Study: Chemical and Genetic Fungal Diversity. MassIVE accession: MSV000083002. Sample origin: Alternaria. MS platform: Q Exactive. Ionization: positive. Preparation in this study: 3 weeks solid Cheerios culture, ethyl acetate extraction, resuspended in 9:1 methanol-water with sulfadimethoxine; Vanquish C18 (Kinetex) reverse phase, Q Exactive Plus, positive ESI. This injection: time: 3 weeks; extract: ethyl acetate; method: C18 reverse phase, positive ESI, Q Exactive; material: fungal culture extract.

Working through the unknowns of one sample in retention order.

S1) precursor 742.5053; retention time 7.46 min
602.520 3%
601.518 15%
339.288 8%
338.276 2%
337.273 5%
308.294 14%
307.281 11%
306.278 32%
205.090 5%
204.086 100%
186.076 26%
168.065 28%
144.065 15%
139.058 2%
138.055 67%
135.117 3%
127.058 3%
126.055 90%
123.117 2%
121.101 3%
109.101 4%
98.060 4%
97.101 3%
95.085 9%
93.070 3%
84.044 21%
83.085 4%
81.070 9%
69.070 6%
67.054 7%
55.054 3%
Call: Fragments with one fitting formula: 168.065 C8H10NO3+, 144.065 C6H10NO3+, 138.055 C7H8NO2+, 126.055 C6H8NO2+, 95.085 C7H11+, 84.044 C4H6NO+, 81.070 C6H9+, 69.070 C5H9+, 67.054 C5H7+.

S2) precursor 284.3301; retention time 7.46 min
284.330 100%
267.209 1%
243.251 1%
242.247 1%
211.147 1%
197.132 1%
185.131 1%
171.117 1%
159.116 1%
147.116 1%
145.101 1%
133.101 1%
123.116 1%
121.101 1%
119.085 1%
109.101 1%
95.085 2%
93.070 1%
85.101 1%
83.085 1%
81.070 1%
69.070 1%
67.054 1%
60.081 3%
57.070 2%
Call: Composition C19H42N+; not identified further.

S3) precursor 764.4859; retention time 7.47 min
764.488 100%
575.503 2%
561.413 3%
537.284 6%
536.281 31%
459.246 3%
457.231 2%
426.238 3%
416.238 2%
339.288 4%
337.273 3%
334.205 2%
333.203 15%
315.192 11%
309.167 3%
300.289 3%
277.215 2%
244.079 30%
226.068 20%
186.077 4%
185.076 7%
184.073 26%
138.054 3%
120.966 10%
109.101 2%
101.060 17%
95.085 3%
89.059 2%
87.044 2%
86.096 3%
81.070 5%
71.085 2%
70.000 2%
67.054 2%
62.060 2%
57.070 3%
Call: Fragments with one fitting formula: 138.054 C7H8NO2+, 109.101 C8H13+, 101.060 C5H9O2+, 95.085 C7H11+, 89.059 C4H9O2+, 87.044 C4H7O2+, 86.096 C5H12N+, 81.070 C6H9+, 71.085 C5H11+, 67.054 C5H7+, 62.060 C2H8NO+, 57.070 C4H9+.

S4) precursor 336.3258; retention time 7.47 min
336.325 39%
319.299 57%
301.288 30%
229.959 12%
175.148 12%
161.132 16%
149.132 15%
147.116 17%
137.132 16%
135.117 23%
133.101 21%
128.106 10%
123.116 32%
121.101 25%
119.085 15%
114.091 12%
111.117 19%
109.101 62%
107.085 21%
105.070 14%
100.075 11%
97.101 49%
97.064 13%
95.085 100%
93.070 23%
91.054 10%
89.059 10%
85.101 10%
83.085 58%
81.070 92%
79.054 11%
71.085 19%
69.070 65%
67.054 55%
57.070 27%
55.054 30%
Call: A weak lead: FA 22:2 amide, C22H41NO, [M+H]+. Estimated probability 0.92.
Fragment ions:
- 55.054: C4H7+
- 57.070: C4H9+
- 67.054: C5H7+
- 69.070: C5H9+
- 71.085: C5H11+
- 79.054: C6H7+
- 81.070: C6H9+
- 83.085: C6H11+
- 85.101: C6H13+
- 91.054: C7H7+
- 93.070: C7H9+
- 95.085: C7H11+
- 97.064: C6H9O+
- 97.101: C7H13+
- 100.075: C5H10NO+
- 105.070: C8H9+
- 107.085: C8H11+
- 109.101: C8H13+
- 111.117: C8H15+
- 114.091: C6H12NO+
- 119.085: C9H11+
- 123.116: C9H15+
- 128.106: C7H14NO+
- 133.101: C10H13+
- 135.117: C10H15+
- 137.132: C10H17+
- 147.116: C11H15+
- 149.132: C11H17+
- 161.132: C12H17+
- 175.148: C13H19+
- 301.288: C22H37+ (loss of H2O + NH3)
- 319.299: C22H39O+ (loss of NH3)
- 336.325: C22H42NO+ precursor

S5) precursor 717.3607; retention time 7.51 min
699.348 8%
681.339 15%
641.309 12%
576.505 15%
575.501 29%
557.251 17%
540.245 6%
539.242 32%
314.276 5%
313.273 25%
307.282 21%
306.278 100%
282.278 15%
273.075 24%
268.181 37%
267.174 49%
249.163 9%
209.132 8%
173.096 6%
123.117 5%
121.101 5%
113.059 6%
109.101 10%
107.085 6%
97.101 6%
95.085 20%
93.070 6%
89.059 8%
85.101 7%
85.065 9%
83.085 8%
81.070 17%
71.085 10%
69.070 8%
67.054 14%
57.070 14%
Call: Mass differences fit 2 H2O to 681.339. Fragments with one fitting formula: 123.117 C9H15+, 113.059 C6H9O2+, 109.101 C8H13+, 107.085 C8H11+, 97.101 C7H13+, 95.085 C7H11+, 93.070 C7H9+, 89.059 C4H9O2+, 85.101 C6H13+, 85.065 C5H9O+, 83.085 C6H11+, 81.070 C6H9+, 71.085 C5H11+, 69.070 C5H9+, 67.054 C5H7+, 57.070 C4H9+. Tentative formulas, best first: C34H57N2O12S+, score 0.13.

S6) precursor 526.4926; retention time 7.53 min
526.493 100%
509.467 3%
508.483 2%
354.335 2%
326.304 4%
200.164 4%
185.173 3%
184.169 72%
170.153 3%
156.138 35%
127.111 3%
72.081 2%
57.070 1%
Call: Ion formula probably C31H64N3O3+. A better scan would help confirm this. Estimated probability 0.69.
Fragment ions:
- 127.111: C8H15O+
- 156.138: C9H18NO+
- 170.153: C10H20NO+
- 184.169: C11H22NO+
- 200.164: C11H22NO2+
- 326.304: C20H40NO2+
- 509.467: C31H61N2O3+ (loss of NH3)
- 526.493: C31H64N3O3+ precursor

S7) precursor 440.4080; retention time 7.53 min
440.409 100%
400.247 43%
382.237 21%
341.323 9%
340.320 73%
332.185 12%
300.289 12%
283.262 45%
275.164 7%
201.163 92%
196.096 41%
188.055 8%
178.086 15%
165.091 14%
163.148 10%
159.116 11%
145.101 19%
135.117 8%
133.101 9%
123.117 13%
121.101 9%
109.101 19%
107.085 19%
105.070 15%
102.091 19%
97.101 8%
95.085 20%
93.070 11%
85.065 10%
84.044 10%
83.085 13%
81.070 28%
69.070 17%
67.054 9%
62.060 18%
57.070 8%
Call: Ion formula probably C27H54NO3+. Estimated probability 0.56.
Fragment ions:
- 57.070: C4H9+
- 62.060: C2H8NO+
- 67.054: C5H7+
- 69.070: C5H9+
- 81.070: C6H9+
- 83.085: C6H11+
- 84.044: C4H6NO+
- 85.065: C5H9O+
- 93.070: C7H9+
- 95.085: C7H11+
- 97.101: C7H13+
- 102.091: C5H12NO+
- 105.070: C8H9+
- 107.085: C8H11+
- 109.101: C8H13+
- 123.117: C9H15+
- 133.101: C10H13+
- 135.117: C10H15+
- 145.101: C11H13+
- 159.116: C12H15+
- 163.148: C12H19+
- 165.091: C10H13O2+
- 201.163: C15H21+
- 283.262: C18H35O2+
- 300.289: C18H38NO2+
- 340.320: C21H42NO2+
- 440.409: C27H54NO3+ precursor
Candidates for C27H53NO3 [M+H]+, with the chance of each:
- CCCCCCCCCCCCCCCC(=O)OCCN1C(C)(C)CC(O)CC1(C)C (in silico) (0.14)
- none of these (0.86)

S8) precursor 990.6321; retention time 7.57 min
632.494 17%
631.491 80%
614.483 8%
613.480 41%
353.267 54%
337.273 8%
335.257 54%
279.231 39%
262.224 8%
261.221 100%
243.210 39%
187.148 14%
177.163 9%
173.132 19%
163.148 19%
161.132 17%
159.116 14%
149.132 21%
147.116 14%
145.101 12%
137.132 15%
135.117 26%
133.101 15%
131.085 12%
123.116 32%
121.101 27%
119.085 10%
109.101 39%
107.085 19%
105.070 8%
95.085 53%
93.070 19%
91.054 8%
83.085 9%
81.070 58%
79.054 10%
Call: Fragments with one fitting formula: 173.132 C13H17+, 163.148 C12H19+, 161.132 C12H17+, 159.116 C12H15+, 149.132 C11H17+, 147.116 C11H15+, 145.101 C11H13+, 137.132 C10H17+, 135.117 C10H15+, 133.101 C10H13+, 131.085 C10H11+, 123.116 C9H15+, 119.085 C9H11+, 109.101 C8H13+, 107.085 C8H11+, 105.070 C8H9+, 95.085 C7H11+, 93.070 C7H9+, 91.054 C7H7+, 83.085 C6H11+, 81.070 C6H9+, 79.054 C6H7+.

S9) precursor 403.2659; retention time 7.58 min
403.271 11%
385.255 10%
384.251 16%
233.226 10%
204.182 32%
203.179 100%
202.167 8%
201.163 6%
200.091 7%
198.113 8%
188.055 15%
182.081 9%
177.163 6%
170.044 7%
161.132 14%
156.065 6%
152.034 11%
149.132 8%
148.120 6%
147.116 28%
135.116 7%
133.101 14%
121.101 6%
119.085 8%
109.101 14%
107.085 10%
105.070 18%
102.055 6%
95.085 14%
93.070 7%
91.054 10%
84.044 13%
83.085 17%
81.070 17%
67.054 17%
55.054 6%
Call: Fragments with one fitting formula: 170.044 C7H8NO4+, 161.132 C12H17+, 156.065 C7H10NO3+, 149.132 C11H17+, 147.116 C11H15+, 135.116 C10H15+, 133.101 C10H13+, 119.085 C9H11+, 109.101 C8H13+, 107.085 C8H11+, 105.070 C8H9+, 102.055 C4H8NO2+, 95.085 C7H11+, 93.070 C7H9+, 91.054 C7H7+, 84.044 C4H6NO+, 83.085 C6H11+, 81.070 C6H9+, 67.054 C5H7+, 55.054 C4H7+.

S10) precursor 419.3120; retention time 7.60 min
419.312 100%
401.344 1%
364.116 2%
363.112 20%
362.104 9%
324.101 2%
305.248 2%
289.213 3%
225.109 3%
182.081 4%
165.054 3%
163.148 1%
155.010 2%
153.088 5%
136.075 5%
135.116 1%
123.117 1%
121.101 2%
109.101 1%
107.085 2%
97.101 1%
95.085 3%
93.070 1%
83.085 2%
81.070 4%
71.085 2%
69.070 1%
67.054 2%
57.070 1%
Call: Fragments with one fitting formula: 136.075 C8H10NO+, 135.116 C10H15+, 123.117 C9H15+, 109.101 C8H13+, 107.085 C8H11+, 97.101 C7H13+, 95.085 C7H11+, 93.070 C7H9+, 83.085 C6H11+, 81.070 C6H9+, 71.085 C5H11+, 69.070 C5H9+, 67.054 C5H7+, 57.070 C4H9+.

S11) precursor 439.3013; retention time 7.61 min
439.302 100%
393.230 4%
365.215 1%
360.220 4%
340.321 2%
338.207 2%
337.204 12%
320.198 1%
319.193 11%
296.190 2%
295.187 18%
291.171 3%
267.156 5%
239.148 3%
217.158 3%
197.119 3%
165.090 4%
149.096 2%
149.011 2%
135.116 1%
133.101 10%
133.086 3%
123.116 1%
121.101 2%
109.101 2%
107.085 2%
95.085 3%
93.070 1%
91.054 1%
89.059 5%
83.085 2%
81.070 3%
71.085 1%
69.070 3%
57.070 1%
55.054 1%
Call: Likely formula C23H44O6 ([M+Na]+, ion C23H44NaO6+). A better scan would help confirm this. Estimated probability 0.88.
Fragment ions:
- 55.054: C4H7+
- 57.070: C4H9+
- 69.070: C5H9+
- 71.085: C5H11+
- 81.070: C6H9+
- 83.085: C6H11+
- 91.054: C7H7+
- 93.070: C7H9+
- 95.085: C7H11+
- 107.085: C8H11+
- 109.101: C8H13+
- 123.116: C9H15+
- 133.101: C10H13+
- 135.116: C10H15+
- 149.096: C10H13O+
- 165.090: C10H13O2+
- 217.158: C15H21O+
- 239.148: C10H23O6+
- 267.156: C13H24NaO4+
- 295.187: C15H28NaO4+
- 439.302: C23H44NaO6+ precursor
Candidates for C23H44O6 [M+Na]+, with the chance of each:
- [2,2-bis(hydroxymethyl)-3-octanoyloxypropyl] decanoate, CCCCCCCCCC(=O)OCC(CO)(CO)COC(=O)CCCCCCC (0.17)
- none of these (0.83)

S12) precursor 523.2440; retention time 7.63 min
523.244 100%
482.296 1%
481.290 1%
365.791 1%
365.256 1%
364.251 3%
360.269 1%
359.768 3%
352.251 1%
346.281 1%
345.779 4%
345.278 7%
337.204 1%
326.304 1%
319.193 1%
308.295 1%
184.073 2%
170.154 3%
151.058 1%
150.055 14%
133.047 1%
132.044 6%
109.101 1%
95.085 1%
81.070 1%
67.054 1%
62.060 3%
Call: Composition C29H40KO6+; not identified further. This ion alone may not settle the call.

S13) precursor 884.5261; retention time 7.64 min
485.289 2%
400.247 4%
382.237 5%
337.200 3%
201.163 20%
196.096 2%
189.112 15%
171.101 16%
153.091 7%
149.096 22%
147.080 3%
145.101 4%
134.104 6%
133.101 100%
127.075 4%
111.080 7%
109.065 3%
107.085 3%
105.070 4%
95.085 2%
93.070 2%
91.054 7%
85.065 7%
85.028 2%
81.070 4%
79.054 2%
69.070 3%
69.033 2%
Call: Likely formula C24H35NO6 ([2M+NH4]+, ion C48H74N3O12+). This ion alone may not settle the call. Estimated probability 0.77.
Fragment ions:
- 85.065: C5H9O+
- 91.054: C7H7+
- 105.070: C8H9+
- 111.080: C7H11O+
- 127.075: C7H11O2+
- 133.101: C10H13+
- 149.096: C10H13O+
- 153.091: C9H13O2+
- 171.101: C9H15O3+
- 189.112: C9H17O4+
- 201.163: C15H21+
- 382.237: C24H32NO3+
- 400.247: C24H34NO4+

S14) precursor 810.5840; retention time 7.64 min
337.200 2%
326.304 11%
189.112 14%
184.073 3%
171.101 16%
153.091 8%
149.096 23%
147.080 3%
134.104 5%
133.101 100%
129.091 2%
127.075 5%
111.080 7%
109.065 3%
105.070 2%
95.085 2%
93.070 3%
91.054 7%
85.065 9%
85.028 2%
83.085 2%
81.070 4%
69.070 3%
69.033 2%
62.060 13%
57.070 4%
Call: Fragments with one fitting formula: 171.101 C9H15O3+, 153.091 C9H13O2+, 149.096 C10H13O+, 133.101 C10H13+, 127.075 C7H11O2+, 111.080 C7H11O+, 91.054 C7H7+, 85.065 C5H9O+, 62.060 C2H8NO+.

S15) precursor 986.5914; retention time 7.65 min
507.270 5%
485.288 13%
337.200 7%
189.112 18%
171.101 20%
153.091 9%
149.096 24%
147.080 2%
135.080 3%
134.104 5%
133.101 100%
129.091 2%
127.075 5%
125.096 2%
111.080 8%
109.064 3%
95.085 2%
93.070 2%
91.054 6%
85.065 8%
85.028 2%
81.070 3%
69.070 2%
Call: Fragments with one fitting formula: 171.101 C9H15O3+, 149.096 C10H13O+, 133.101 C10H13+, 111.080 C7H11O+, 91.054 C7H7+, 85.065 C5H9O+.
